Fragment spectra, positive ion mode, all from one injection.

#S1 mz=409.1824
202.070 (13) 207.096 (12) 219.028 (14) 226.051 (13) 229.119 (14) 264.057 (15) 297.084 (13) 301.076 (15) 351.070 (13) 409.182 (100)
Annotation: Mass differences fit C6H12O6 to 229.119. Retention time: 2.7 min.

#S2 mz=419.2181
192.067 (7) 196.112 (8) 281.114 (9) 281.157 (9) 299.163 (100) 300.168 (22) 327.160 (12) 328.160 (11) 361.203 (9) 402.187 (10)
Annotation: Tentative composition C22H31N2O6+. A better scan would help confirm this. Retention time: 4.4 min.
Fragment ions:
- m/z 196.112 C14H14N+
- m/z 281.114 C13H17N2O5+
- m/z 299.163 C19H23O3+
- m/z 327.160 C20H23O4+

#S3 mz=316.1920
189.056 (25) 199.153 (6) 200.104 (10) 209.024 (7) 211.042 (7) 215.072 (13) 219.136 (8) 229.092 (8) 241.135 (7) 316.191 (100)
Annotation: Tentative composition C19H26NO3+. A better scan would help confirm this. Retention time: 4.5 min.

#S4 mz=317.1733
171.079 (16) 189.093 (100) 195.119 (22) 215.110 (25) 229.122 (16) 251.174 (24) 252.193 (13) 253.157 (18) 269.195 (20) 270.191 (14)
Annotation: The ion is C19H25O4+. A better scan would help confirm this. Retention time: 4.6 min.

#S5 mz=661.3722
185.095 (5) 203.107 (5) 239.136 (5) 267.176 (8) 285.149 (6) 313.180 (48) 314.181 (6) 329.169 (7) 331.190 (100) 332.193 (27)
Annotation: Tentative composition C40H53O8+. This ion alone may not settle the call. Retention time: 4.9 min.
Fragment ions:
- m/z 203.107 C13H15O2+
- m/z 285.149 C18H21O3+
- m/z 313.180 C20H25O3+
- m/z 331.190 C20H27O4+

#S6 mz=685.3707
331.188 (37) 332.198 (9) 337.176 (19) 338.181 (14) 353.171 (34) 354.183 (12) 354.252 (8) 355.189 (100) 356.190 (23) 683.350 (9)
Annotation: Tentative composition C40H54NaO8+. Retention time: 4.9 min.
Fragment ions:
- m/z 331.188 C18H28NaO4+
- m/z 337.176 C20H26NaO3+
- m/z 353.171 C20H26NaO4+
- m/z 354.183 C22H26O4+•

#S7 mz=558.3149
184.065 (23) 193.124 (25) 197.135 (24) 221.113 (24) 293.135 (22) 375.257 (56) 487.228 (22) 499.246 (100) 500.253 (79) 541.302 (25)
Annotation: Tentative composition C26H50NNaO8P+. This ion alone may not settle the call. Retention time: 5.2 min.

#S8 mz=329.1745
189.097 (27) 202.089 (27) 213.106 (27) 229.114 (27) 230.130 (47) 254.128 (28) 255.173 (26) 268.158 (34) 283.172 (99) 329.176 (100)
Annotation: The ion is C20H25O4+. Much of the strong signal is not assigned to this ion. Retention time: 5.3 min.

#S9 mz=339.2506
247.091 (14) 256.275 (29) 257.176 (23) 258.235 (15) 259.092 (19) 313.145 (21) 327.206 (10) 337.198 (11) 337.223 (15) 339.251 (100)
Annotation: Tentative composition C18H36NaO4+. Retention time: 6.2 min.

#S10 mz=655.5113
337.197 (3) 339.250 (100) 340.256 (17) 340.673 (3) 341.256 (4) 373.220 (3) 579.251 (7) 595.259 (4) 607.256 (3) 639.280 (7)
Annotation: Tentative composition C36H72NaO8+. Retention time: 6.3 min.
Fragment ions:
- m/z 339.250 C18H36NaO4+

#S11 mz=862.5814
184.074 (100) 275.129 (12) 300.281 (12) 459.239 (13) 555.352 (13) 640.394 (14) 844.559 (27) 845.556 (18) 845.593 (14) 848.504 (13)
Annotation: Tentative composition C45H85NO12P+. Retention time: 6.7 min.
Fragment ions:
- m/z 184.074 C5H15NO4P+
- m/z 275.129 C16H19O4+
- m/z 459.239 C26H35O7+
- m/z 555.352 C30H51O9+
- m/z 845.556 C45H82O12P+

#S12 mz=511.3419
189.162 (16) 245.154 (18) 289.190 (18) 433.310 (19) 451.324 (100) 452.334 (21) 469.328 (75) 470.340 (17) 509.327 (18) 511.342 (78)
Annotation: Tentative composition C32H47O5+. Retention time: 6.9 min.

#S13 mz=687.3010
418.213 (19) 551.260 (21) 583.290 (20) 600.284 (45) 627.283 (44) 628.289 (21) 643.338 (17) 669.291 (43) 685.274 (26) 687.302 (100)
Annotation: Tentative composition C37H43N4O9+. Retention time: 7.0 min.
Fragment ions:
- m/z 418.213 C25H28N3O3+
- m/z 551.260 C30H37N3O7+•
- m/z 600.284 C35H40N2O7+•
- m/z 627.283 C35H39N4O7+
- m/z 669.291 C37H41N4O8+
- m/z 687.302 precursor

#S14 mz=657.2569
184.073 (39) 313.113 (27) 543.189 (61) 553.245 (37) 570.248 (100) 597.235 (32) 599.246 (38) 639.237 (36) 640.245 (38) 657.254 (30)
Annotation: Mass differences fit C2H4O2 to 597.235. Retention time: 7.1 min.

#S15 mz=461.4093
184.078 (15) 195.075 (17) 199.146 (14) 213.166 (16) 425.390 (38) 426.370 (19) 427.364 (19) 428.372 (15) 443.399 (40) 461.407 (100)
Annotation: Tentative composition C29H53N2O2+. Retention time: 7.3 min.

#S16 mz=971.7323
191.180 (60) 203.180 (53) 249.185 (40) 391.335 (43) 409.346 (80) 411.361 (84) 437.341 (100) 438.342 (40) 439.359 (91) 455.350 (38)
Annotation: Tentative composition C62H99O8+. Retention time: 7.9 min.

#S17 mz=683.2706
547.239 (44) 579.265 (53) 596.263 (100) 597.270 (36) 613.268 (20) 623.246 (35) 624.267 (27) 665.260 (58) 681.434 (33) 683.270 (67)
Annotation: Tentative composition C37H39N4O9+. Retention time: 8.5 min.
Fragment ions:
- m/z 596.263 C36H38NO7+
- m/z 597.270 C34H37N4O6+
- m/z 613.268 C36H39NO8+•
- m/z 624.267 C36H38N3O7+
- m/z 665.260 C37H37N4O8+
- m/z 683.270 precursor

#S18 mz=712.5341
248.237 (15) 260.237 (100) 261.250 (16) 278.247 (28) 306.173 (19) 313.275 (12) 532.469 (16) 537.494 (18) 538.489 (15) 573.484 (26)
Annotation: Probably HexCer 34:3;O3, C40H73NO9, as [M+H]+. Retention time: 9.1 min.
Fragment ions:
- m/z 248.237 C17H30N+
- m/z 260.237 C18H30N+
- m/z 278.247 C18H32NO+
- m/z 313.275 C22H35N+•
- m/z 573.484 C37H65O4+

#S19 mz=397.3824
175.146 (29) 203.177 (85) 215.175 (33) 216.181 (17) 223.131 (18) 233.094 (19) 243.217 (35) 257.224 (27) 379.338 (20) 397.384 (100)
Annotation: Tentative composition C29H49+. Much of the strong signal is not assigned to this ion. Retention time: 9.2 min.

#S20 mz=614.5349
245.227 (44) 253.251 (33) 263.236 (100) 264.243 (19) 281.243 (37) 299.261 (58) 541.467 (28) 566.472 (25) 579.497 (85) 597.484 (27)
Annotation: Tentative composition C36H72NO6+. Retention time: 9.9 min.
Fragment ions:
- m/z 245.227 C18H29+
- m/z 253.251 C17H33O+
- m/z 263.236 C18H31O+
- m/z 299.261 C21H33N+•
- m/z 579.497 C36H67O5+

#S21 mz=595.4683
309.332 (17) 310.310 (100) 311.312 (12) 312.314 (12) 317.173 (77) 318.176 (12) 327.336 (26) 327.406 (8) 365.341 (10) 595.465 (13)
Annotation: Tentative composition C37H64NaO4+. This ion alone may not settle the call. Much of the strong signal is not assigned to this ion. Retention time: 11.6 min.

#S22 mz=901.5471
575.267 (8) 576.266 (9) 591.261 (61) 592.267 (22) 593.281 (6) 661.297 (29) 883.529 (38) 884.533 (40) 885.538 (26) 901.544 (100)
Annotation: Tentative composition C55H73N4O7+. This spectrum alone may not be enough to confirm it. Retention time: 12.0 min.

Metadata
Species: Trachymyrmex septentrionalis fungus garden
Instrument: maXis
Material: fungus garden
Extract: dichloromethane/methanol
Method: C18 reversed phase, ESI, maXis Q-TOF
Title: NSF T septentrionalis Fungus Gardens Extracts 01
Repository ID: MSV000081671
